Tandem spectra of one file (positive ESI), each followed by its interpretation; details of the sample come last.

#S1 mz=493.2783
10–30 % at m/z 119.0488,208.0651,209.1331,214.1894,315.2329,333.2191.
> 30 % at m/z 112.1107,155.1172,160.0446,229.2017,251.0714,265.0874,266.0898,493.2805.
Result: Likely formula C28H36N4O4 ([M+H]+, ion C28H37N4O4+). This scan alone may not settle the call. Retention time: 121 s.
Annotated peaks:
493.2805 precursor
315.2329 C21H31O2+ loss of C7H6N4O2
265.0874 C17H13O3+
251.0714 C16H11O3+
229.2017 C11H25N4O+
209.1331 C16H17+
155.1172 C8H15N2O+
119.0488 C8H7O+
Possible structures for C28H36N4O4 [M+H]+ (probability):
O=C1C2c3cc(ccc3OC2c2ccc(O)cc2)C2CC(O)=NCCCN1CCCCNCCCN2, p=22%
O=C1CC2NCCCNCCCCN(CCCN1)C(=O)C=Cc1ccc(O)c(c1)Oc1ccc2cc1, p=12%
O=C1CC2NCCCNCCCCN(CCCN1)C(=O)C1c3c(cccc32)OC1c1ccc(O)cc1, p=12%
other, p=54%

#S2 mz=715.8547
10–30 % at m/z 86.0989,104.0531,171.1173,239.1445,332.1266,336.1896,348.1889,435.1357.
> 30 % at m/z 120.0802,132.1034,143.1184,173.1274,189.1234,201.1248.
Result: Low-mass fragments fit 171.1173 C13H15+, 143.1184 C7H15N2O+, 120.0802 C8H10N+. Commonly read as 120.0802 (phenylalanine immonium), though other structures fit. No confident formula. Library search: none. Retention time: 151 s.

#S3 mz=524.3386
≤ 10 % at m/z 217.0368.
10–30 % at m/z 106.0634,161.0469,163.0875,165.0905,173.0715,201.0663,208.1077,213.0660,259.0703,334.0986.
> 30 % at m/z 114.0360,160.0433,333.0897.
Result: Ion formula probably C29H50NO5S+. This scan alone may not settle the call. Retention time: 155 s.

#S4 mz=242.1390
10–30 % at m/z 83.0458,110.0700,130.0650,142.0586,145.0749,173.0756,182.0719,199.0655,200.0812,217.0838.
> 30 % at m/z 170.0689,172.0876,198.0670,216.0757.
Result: Ion formula probably C12H20NO4+. This scan alone may not settle the call. Some main peaks are unassigned, so the spectrum may be mixed. Retention time: 126 s.

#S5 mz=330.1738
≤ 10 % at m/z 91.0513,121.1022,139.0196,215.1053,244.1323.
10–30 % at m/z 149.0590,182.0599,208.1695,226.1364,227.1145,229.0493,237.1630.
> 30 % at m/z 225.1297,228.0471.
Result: Ion formula probably C16H28NO4S+. This scan alone may not settle the call. Retention time: 147 s.
Annotated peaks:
244.1323 C15H18NO2+ loss of CH10O2S
227.1145 C11H17NO4+•
226.1364 C16H18O+•
225.1297 C13H21OS+ loss of C3H7NO3
215.1053 C14H15O2+ loss of C2H13NO2S
208.1695 C13H22NO+ loss of C3H6O3S
149.0590 C9H9O2+ loss of C7H19NO2S

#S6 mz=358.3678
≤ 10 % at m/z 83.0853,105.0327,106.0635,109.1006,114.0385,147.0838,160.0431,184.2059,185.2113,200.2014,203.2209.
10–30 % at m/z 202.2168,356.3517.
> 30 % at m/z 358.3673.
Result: Likely formula C22H48NO2 ([M]+, ion C22H48NO2+). Retention time: 141 s.
Annotated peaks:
358.3673 precursor
202.2168 C12H28NO+ loss of C10H20O
200.2014 C12H26NO+ loss of C10H22O
184.2059 C12H26N+ loss of C10H22O2
Possible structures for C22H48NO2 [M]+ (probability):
C[N+](C)(CCCCCCCCCCO)CCCCCCCCCCO (in silico), p=19%
other, p=81%

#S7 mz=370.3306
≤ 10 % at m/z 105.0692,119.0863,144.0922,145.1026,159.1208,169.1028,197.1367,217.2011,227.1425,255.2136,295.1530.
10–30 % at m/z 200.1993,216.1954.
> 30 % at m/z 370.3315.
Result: Ion formula probably C22H44NO3+. Retention time: 144 s.

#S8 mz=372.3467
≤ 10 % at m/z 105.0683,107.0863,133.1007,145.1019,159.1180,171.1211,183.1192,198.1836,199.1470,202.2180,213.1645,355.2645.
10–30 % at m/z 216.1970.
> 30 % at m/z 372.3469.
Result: Ion formula probably C22H46NO3+. This scan alone may not settle the call. Retention time: 141 s.

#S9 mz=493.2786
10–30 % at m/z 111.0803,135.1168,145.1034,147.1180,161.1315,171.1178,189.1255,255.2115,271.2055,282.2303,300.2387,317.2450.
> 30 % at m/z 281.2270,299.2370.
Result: Ion formula probably C27H41O8+. Retention time: 142 s.
Annotated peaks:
299.2370 C21H31O+ loss of C6H10O7
281.2270 C21H29+
271.2055 C19H27O+
255.2115 C19H27+
171.1178 C13H15+
161.1315 C12H17+
135.1168 C10H15+
111.0803 C7H11O+
Possible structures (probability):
CC(=O)C1CCC2C3CC=C4CC(OC5OC(C(=O)O)C(O)C(O)C5O)CCC4(C)C3CCC12C as [M+H]+ (in silico), p=9%
17alpha-hydroxypregnanolone glucuronide, CC(=O)C1(O)CCC2C3CCC4CC(OC5OC(C(=O)O)C(O)C(O)C5O)CCC4(C)C3CCC21C as [M+H-H2O]+, p=3%
other, p=88%

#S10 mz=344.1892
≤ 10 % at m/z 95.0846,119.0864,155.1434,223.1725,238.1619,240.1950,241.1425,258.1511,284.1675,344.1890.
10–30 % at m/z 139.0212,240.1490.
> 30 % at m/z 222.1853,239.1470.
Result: Ion formula probably C17H30NO4S+. Retention time: 153 s.
Annotated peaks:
344.1890 precursor
284.1675 C15H26NO2S+ loss of C2H4O2
241.1425 C13H21O4+ loss of C4H9NS
240.1950 C14H26NO2+ loss of C3H4O2S
239.1470 C14H23OS+ loss of C3H7NO3
238.1619 C14H24NS+ loss of C3H6O4
222.1853 C14H24NO+ loss of C3H6O3S
155.1434 C10H19O+ loss of C7H11NO3S
139.0212 C7H7OS+
119.0864 C9H11+

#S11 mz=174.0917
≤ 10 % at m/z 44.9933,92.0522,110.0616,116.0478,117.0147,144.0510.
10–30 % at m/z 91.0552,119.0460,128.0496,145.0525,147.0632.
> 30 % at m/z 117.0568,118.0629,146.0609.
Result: Neutral losses: C2H4 to 146.0609, C2H6O to 128.0496. Low-mass fragments fit 128.0496 C9H6N+, 91.0552 C7H7+. Commonly read as 91.0552 (benzyl or tropylium), though other structures fit. No confident formula. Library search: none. Retention time: 138 s.

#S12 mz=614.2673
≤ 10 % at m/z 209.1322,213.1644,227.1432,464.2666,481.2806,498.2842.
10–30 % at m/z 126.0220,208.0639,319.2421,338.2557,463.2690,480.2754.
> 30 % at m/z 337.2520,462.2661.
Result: Ion formula probably C26H48NO11S2+. This ion alone may not settle the call. Retention time: 125 s.
Annotated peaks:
337.2520 C24H33O+
319.2421 C24H31+
227.1432 C16H19O+
213.1644 C16H21+
209.1322 C16H17+
208.0639 C7H14NO4S+
126.0220 C2H8NO3S+

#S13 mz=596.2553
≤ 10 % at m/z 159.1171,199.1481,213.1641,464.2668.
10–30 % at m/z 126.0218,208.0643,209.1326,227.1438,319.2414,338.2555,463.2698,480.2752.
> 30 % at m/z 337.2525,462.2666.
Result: Tentatively 3-Sulfocholyltaurine, CC(CCC(=O)NCCS(=O)(=O)O)C1CCC2C3C(O)CC4CC(OS(=O)(=O)O)CCC4(C)C3CC(O)C12C or a related isomer (C26H45NO10S2, [M+H]+). Retention time: 125 s.
Annotated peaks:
462.2666 C22H40NO9+ loss of C4H6OS2
337.2525 C24H33O+
319.2414 C24H31+
227.1438 C16H19O+
213.1641 C16H21+
209.1326 C16H17+
208.0643 C7H14NO4S+
199.1481 C15H19+
159.1171 C12H15+
126.0218 C2H8NO3S+
Possible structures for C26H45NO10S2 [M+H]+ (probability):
3-Sulfocholyltaurine, CC(CCC(=O)NCCS(=O)(=O)O)C1CCC2C3C(O)CC4CC(OS(=O)(=O)O)CCC4(C)C3CC(O)C12C, p=40%
CC(CCC(=O)NCCS(=O)(=O)O)C1CCC2C3C(OS(=O)(=O)O)CC4CC(O)CCC4(C)C3CC(O)C12C, p=13%
CC(CCC(=O)NCCS(=O)(=O)O)C1CCC2C3C(OS(=O)(=O)O)C(O)C4CC(O)CCC4(C)C3CCC12C, p=6%
other, p=41%

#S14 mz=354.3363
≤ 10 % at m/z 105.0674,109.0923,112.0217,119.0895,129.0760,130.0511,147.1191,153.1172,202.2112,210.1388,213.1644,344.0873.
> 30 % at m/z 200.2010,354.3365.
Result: Ion formula probably C22H44NO2+. Retention time: 148 s.

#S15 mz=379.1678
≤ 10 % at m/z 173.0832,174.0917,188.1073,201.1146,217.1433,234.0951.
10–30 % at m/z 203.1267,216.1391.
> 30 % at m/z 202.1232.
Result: Likely formula C19H26N2O4S ([M+H]+, ion C19H27N2O4S+). This scan alone may not settle the call. Retention time: 137 s.
Annotated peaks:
234.0951 C13H16NOS+ loss of C6H11NO3
216.1391 C14H18NO+ loss of C5H9NO3S
202.1232 C13H16NO+ loss of C6H11NO3S
188.1073 C12H14NO+ loss of C7H13NO3S
174.0917 C11H12NO+

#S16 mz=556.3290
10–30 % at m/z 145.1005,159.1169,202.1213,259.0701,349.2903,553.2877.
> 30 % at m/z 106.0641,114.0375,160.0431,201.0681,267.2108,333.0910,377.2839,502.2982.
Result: Composition C29H50NO7S+; not identified further. This scan alone may not settle the call. Retention time: 148 s.
Annotated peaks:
502.2982 C29H44NO4S+ loss of 3 H2O
377.2839 C27H37O+ loss of C2H13NO6S
267.2108 C20H27+
259.0701 C10H13NO7+•
202.1213 C13H16NO+
160.0431 C6H10NO2S+
159.1169 C12H15+
145.1005 C11H13+
114.0375 C5H8NS+
106.0641 C7H8N+

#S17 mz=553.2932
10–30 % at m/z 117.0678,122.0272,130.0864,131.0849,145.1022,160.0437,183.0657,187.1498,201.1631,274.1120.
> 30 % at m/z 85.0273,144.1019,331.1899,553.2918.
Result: Low-mass fragments fit 131.0849 C10H11+, 130.0864 C6H12NO2+. No confident formula. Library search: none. Retention time: 149 s.

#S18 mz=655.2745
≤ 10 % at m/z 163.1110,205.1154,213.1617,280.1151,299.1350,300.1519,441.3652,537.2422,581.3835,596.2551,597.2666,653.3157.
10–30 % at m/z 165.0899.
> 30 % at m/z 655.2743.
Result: Ion formula probably C36H39N4O8+. This scan alone may not settle the call. Retention time: 156 s.
Annotated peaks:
655.2743 precursor
597.2666 C34H37N4O6+ loss of C2H2O2
596.2551 C35H36N2O7+•
299.1350 C12H19N4O5+
163.1110 C11H15O+

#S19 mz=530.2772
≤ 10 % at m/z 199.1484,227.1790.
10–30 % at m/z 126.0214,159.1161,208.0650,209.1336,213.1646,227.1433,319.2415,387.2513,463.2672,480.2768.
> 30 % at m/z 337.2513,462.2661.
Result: Ion formula probably C26H44NO8S+. This ion alone may not settle the call. Retention time: 134 s.
Annotated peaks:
387.2513 C24H35O4+ loss of C2H9NO4S
337.2513 C24H33O+ loss of C2H11NO7S
319.2415 C24H31+
227.1790 C17H23+
227.1433 C16H19O+
213.1646 C16H21+
209.1336 C16H17+
208.0650 C7H14NO4S+
199.1484 C15H19+
159.1161 C12H15+
126.0214 C2H8NO3S+

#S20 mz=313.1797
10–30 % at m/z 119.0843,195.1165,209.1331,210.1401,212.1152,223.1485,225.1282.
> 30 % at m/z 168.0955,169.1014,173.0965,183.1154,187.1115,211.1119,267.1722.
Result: Likely formula C20H24O3 ([M+H]+, ion C20H25O3+). Retention time: 135 s.
Annotated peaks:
225.1282 C16H17O+ loss of C4H8O2
223.1485 C17H19+ loss of C3H6O3
211.1119 C15H15O+ loss of C5H10O2
210.1401 C16H18+•
209.1331 C16H17+ loss of C4H8O3
195.1165 C15H15+ loss of C5H10O3
187.1115 C13H15O+ loss of C7H10O2
173.0965 C12H13O+ loss of C8H12O2
169.1014 C13H13+ loss of C7H12O3
Possible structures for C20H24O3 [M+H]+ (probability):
CCc1c(C)ccc2c1C(=O)CC1C3(C)CCCC21COC3=O, p=26%
C=C(C)c1ccc2c(c1)C(=O)CC1C(C)(C(=O)O)CCCC21C (in silico), p=8%
CCc1c(C)ccc2c1C(=O)CC1C3(C)CCCC21OCC3=O, p=4%
other, p=62%

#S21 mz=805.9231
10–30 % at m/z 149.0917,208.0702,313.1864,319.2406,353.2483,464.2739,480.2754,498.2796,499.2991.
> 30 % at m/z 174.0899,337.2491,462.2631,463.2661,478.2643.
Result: Low-mass fragments fit 149.0917 C5H13N2O3+. No confident formula. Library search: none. Retention time: 138 s.

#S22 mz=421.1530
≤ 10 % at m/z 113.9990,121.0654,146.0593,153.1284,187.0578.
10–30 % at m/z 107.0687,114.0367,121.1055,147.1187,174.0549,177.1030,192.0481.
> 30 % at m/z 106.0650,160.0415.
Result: Likely formula C19H24N4O5S ([M+H]+, ion C19H25N4O5S+). Retention time: 122 s.
Annotated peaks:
192.0481 C10H10NOS+
187.0578 C12H11S+
177.1030 C10H13N2O+
174.0549 C10H8NO2+
146.0593 C9H8NO+
121.0654 C8H9O+
114.0367 C5H8NS+
106.0650 C7H8N+
Possible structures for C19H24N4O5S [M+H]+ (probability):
CC(N)C(=O)NC(C(=O)NC1C(=O)N2C1SC(C)(C)C2C(=O)O)c1ccccc1, p=43%
other, p=57%

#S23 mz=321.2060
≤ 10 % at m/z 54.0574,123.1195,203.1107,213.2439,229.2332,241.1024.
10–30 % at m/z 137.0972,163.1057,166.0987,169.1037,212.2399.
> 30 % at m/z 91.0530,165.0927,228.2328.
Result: Composition C19H29O4+; not identified further. This scan alone may not settle the call. Retention time: 146 s.

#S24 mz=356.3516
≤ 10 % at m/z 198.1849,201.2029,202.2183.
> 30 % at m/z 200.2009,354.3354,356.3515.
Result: Composition C22H46NO2+; not identified further. Retention time: 145 s.

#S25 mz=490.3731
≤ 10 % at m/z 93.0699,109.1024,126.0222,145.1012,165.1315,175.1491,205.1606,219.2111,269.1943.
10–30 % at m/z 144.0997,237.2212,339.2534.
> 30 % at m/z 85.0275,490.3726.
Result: Ion formula probably C26H52NO7+. This scan alone may not settle the call. Retention time: 153 s.

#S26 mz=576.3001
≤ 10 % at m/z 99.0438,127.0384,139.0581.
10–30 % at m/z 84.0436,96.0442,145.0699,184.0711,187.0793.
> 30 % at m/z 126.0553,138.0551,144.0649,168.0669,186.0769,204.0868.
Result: Ion formula probably C27H46NO12+. This scan alone may not settle the call. Retention time: 152 s.
Annotated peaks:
204.0868 C8H14NO5+
186.0769 C8H12NO4+
144.0649 C6H10NO3+
138.0551 C7H8NO2+
127.0384 C6H7O3+
126.0553 C6H8NO2+
99.0438 C5H7O2+
96.0442 C5H6NO+
84.0436 C4H6NO+

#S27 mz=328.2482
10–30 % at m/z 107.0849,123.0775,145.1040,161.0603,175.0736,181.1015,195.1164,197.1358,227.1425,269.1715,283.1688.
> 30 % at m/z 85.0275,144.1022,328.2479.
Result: Ion formula probably C18H34NO4+. Retention time: 151 s.
Annotated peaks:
328.2479 precursor
161.0603 C10H9O2+ loss of C8H25NO2
144.1022 C7H14NO2+ loss of C11H20O2
107.0849 C8H11+
85.0275 C4H5O2+

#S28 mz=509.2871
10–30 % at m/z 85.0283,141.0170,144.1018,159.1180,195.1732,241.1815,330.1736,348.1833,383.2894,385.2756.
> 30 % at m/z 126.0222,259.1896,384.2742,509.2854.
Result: Likely formula C23H44N2O8S ([M+H]+, ion C23H45N2O8S+). Class: Fatty Acyls. Retention time: 132 s.
Annotated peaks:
509.2854 precursor
384.2742 C21H38NO5+ loss of C2H7NO3S
383.2894 C21H39N2O4+ loss of C2H6O4S
348.1833 C16H30NO5S+ loss of C7H15NO3
330.1736 C16H28NO4S+ loss of C7H17NO4
259.1896 C14H27O4+
241.1815 C17H23N+•
195.1732 C13H23O+
144.1018 C7H14NO2+
126.0222 C2H8NO3S+
85.0283 C4H5O2+
Possible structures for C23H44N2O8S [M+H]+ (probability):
C[N+](C)(C)CC(CC(=O)[O-])OC(=O)CCCCCCCCCCCCC(=O)NCCS(=O)(=O)O (in silico), p=22%
other, p=78%

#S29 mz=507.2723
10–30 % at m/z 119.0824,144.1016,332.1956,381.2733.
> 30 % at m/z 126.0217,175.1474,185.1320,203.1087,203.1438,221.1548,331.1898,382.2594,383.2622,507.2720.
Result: Ion formula probably C23H43N2O8S+. Retention time: 130 s.
Annotated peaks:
507.2720 precursor
382.2594 C21H36NO5+ loss of C2H7NO3S
381.2733 C21H37N2O4+ loss of C2H6O4S
331.1898 C20H27O4+ loss of C3H16N2O4S
221.1548 C14H21O2+
203.1438 C14H19O+
203.1087 C10H19O2S+
185.1320 C14H17+
175.1474 C13H19+
144.1016 C7H14NO2+
126.0217 C2H8NO3S+
119.0824 C4H11N2O2+
Possible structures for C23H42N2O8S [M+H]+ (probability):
C[N+](C)(C)CC(CC(=O)[O-])OC(=O)CCCCCCCC=CCCCC(=O)NCCS(=O)(=O)O (in silico), p=16%
other, p=84%

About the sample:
Sample origin: Mus musculus
Mass spectrometer: impact
Genotype: ApoE knockout
Material: feces
Data set: ApoE-Knockout Mice Hypoxia Antibiotics
Tags: Fecal, Mouse, Hypoxia
